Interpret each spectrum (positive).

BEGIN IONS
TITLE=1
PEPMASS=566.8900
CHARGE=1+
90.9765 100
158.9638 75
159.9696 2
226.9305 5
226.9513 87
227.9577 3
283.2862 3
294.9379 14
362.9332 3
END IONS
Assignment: Likely inorganic or metal-containing ion. It comes off at 413 s.

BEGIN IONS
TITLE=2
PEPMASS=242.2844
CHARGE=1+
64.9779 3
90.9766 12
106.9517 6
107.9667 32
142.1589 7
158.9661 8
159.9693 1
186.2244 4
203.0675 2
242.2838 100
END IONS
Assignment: Ion formula C16H36N+; adduct and structure open. This scan alone may not settle the call. It comes off at 408 s.

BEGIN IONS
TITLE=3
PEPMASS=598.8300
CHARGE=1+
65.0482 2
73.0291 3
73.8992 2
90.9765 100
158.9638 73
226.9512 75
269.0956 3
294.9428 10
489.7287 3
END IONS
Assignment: Likely inorganic or metal-containing ion. It comes off at 411 s.

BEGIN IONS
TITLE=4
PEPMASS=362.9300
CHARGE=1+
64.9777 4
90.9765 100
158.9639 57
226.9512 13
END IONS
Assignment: Probably not a sample metabolite as such: salt cluster ion, C5H5O10Na6+. It comes off at 414 s.

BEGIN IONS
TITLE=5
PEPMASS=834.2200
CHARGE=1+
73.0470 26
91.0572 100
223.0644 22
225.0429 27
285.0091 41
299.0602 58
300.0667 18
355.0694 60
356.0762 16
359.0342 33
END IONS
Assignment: Likely siloxane background ion. It comes off at 417 s.

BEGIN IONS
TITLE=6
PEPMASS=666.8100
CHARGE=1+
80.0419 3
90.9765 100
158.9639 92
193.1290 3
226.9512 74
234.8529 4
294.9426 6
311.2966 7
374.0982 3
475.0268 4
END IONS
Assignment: Likely inorganic or metal-containing ion. It comes off at 415 s.

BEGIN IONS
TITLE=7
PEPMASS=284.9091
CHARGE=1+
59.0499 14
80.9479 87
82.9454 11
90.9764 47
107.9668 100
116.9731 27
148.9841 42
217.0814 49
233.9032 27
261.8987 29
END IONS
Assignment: Likely inorganic or metal-containing ion. It comes off at 416 s.

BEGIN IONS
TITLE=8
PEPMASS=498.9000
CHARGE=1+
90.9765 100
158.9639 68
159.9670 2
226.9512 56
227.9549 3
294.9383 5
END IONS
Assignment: Probably not a sample metabolite as such: salt cluster ion, C7H3O10F6Na6+. It comes off at 417 s.

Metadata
Instrument: Q Exactive
Study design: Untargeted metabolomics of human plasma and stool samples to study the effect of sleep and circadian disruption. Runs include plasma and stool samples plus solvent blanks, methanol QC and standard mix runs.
Preparation in this study: C18 reversed-phase UHPLC on a Thermo Q Exactive, positive polarity LC-MS/MS acquisition.
Run type: pooled QC
Method: C18 RP-UHPLC, positive mode, Q Exactive
Dataset: ONR HumanStudy
MassIVE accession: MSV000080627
